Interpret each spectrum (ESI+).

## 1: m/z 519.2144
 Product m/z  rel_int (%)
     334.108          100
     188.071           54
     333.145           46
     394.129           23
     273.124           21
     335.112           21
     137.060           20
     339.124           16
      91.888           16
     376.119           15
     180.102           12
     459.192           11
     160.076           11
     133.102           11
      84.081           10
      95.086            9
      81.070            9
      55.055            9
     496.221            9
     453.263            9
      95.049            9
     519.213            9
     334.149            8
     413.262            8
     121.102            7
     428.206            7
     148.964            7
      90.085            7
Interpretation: Low-mass fragments fit 137.060 C8H9O2+, 133.102 C10H13+, 121.102 C9H13+, 95.086 C7H11+, 95.049 C6H7O+, 84.081 C5H10N+, 81.070 C6H9+, 55.055 C4H7+. Tentative formulas, best first: C29H31N2O7+ 0.16. Observed at 238 s.

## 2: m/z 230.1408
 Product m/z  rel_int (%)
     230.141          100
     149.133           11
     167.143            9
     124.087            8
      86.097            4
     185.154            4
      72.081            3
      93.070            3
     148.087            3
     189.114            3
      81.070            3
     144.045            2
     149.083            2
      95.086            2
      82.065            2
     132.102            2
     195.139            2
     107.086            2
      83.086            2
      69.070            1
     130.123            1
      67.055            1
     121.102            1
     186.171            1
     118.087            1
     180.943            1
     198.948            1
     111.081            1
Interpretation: The ion is C12H16N5+. Class: Diazines. A better scan would help confirm this. Estimated probability 0.96. Observed at 238 s.
Fragment ions: m/z 67.055 C5H7+ | m/z 69.070 C5H9+ | m/z 72.081 C4H10N+ | m/z 81.070 C6H9+ | m/z 82.065 C5H8N+ | m/z 83.086 C6H11+ | m/z 86.097 C5H12N+ | m/z 93.070 C7H9+ | m/z 95.086 C7H11+ | m/z 107.086 C8H11+ | m/z 121.102 C9H13+ | m/z 124.087 C6H10N3+ | m/z 148.087 C8H10N3+ | m/z 149.083 C7H9N4+ | m/z 189.114 C10H13N4+ | m/z 230.141 C12H16N5+ (precursor)

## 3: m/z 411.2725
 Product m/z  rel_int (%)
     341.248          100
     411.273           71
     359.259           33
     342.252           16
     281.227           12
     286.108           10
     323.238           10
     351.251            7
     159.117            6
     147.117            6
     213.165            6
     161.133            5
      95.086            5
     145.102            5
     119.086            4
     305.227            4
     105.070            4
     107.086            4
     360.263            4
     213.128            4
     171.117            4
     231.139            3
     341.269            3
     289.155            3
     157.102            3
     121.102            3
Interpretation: Tentative composition C21H40NaO6+. A better scan would help confirm this. Observed at 238 s.

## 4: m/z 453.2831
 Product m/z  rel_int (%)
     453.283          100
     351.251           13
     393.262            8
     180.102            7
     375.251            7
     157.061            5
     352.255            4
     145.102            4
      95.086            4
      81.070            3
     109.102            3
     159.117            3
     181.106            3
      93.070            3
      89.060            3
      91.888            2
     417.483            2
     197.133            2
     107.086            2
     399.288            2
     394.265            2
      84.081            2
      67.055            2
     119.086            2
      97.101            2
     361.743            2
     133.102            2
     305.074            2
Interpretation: Mass differences fit C2H4O2 to 393.262. Low-mass fragments fit 159.117 C12H15+, 157.061 C6H9N2O3+, 145.102 C11H13+, 133.102 C10H13+, 119.086 C9H11+, 109.102 C8H13+, 107.086 C8H11+, 97.101 C7H13+, 95.086 C7H11+, 93.070 C7H9+, 89.060 C4H9O2+, 84.081 C5H10N+, 81.070 C6H9+, 67.055 C5H7+. Possible markers: 89.060 (polyethylene glycol unit), 84.081 (lysine or pipecolate immonium). Observed at 239 s.

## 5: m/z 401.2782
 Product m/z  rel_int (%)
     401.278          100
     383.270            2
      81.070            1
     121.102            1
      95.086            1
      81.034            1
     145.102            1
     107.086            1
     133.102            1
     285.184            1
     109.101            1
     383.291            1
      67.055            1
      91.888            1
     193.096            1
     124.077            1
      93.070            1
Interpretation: Tentative composition C22H38N2NaO3+. A better scan would help confirm this. Estimated probability 0.90. Observed at 240 s.
Fragment ions: m/z 67.055 C5H7+ | m/z 81.034 C5H5O+ | m/z 81.070 C6H9+ | m/z 93.070 C7H9+ | m/z 95.086 C7H11+ | m/z 107.086 C8H11+ | m/z 109.101 C8H13+ | m/z 121.102 C9H13+ | m/z 124.077 C7H10NO+ | m/z 133.102 C10H13+ | m/z 145.102 C11H13+ | m/z 193.096 C8H14N2NaO2+ | m/z 285.184 C17H26NaO2+ | m/z 401.278 C22H38N2NaO3+ (precursor)
Chance of each structure for C22H38N2O3 [M+Na]+: CC(=O)NC1CCC2(C)CCC(C(C)C(=O)NC3CCCC3)C(O)C2C1C: 0.22 | CC(C)NC(=O)C(C)C1CCC2(C)CCC(NC(=O)C3CC3)C(C)C2C1O: 0.10 | CC(=O)NC1CCC2(C)CCC(C(C)C(=O)N3CCCCC3)C(O)C2C1C: 0.09 | other: 0.59

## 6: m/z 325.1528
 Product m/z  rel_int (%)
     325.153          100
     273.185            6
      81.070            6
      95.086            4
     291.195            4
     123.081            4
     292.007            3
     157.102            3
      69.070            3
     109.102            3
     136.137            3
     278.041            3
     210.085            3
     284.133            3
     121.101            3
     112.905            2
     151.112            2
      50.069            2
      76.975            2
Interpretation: The ion is C17H22N2NaO3+. Another ion of the same compound would help confirm this. Observed at 240 s.

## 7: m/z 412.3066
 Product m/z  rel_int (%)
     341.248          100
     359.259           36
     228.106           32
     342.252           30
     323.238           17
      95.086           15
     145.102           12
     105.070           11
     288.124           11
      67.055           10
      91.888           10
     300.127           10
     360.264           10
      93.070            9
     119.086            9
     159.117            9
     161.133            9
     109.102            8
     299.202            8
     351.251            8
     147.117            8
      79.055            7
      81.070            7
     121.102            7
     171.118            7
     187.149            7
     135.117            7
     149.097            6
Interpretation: [M+NH4]+ of C23H38O5; probably Norcholic acid, CC(CC(=O)O)C1CCC2C3C(O)CC4CC(O)CCC4(C)C3CC(O)C12C or a near isomer. Class: Steroids and steroid derivatives. Estimated probability 0.85. Observed at 241 s.
Fragment ions: m/z 67.055 C5H7+ | m/z 79.055 C6H7+ | m/z 81.070 C6H9+ | m/z 93.070 C7H9+ | m/z 95.086 C7H11+ | m/z 105.070 C8H9+ | m/z 109.102 C8H13+ | m/z 119.086 C9H11+ | m/z 121.102 C9H13+ | m/z 135.117 C10H15+ | m/z 145.102 C11H13+ | m/z 147.117 C11H15+ | m/z 149.097 C10H13O+ | m/z 159.117 C12H15+ | m/z 161.133 C12H17+ | m/z 171.118 C13H15+ | m/z 187.149 C14H19+ | m/z 299.202 C20H27O2+ | m/z 323.238 C23H31O+ | m/z 341.248 C23H33O2+ | m/z 359.259 C23H35O3+
Chance of each structure for C23H38O5 [M+NH4]+: Norcholic acid, CC(CC(=O)O)C1CCC2C3C(O)CC4CC(O)CCC4(C)C3CC(O)C12C: 0.49 | CC(CCC(=O)O)C1CCC2C1C(O)CC1C2C(O)CC2CC(O)CCC21C: 0.08 | CC(CCC(=O)O)C1CCC2C3C(O)CC4CC(O)CCC4C3CC(O)C12C: 0.05 | Noravicholic acid, CC(CC(=O)O)C1C(O)CC2C3C(O)CC4CC(O)CCC4(C)C3CCC21C: 0.04 | CC(CCC(=O)O)C1C(O)CC2C1CCC1C2C(O)CC2CC(O)CCC21C: 0.04 | other: 0.30

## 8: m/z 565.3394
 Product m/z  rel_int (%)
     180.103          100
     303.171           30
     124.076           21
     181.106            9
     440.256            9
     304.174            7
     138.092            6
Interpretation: Tentative composition C32H45N4O5+. Another ion of the same compound would help confirm this. Estimated probability 0.56. Observed at 241 s.
Fragment ions: m/z 124.076 C7H10NO+ | m/z 138.092 C8H12NO+ | m/z 180.103 C10H14NO2+ | m/z 303.171 C17H23N2O3+ | m/z 440.256 C25H34N3O4+

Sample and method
Organism: Homo sapiens
Instrument: Q Exactive
Sample metadata: method: Q Exactive, C18 reverse phase, positive mode; treatment: omnivore diet; material: feces; extract: methanol-water (1:1); material form: aqueous
Study: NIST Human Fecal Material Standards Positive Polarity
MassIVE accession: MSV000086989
